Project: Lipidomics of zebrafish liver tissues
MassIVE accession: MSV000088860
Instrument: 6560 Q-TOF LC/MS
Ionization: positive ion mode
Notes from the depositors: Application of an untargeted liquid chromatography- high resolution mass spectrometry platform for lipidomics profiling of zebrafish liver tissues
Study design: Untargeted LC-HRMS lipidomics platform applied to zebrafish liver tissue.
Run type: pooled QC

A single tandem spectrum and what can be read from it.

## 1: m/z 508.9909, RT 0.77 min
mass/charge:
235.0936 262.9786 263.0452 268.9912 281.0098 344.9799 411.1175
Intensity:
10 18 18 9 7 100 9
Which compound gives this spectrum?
Best ion formula, uncertain: C10H16N4O14P3+.
Fragment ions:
m/z 235.0936 C8H15N2O6+
Candidates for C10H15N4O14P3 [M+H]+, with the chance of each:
Inosine triphosphate, O=c1nc[nH]c2c1ncn2C1OC(COP(=O)(O)OP(=O)(O)OP(=O)(O)O)C(O)C1O 0.21
not listed 0.79
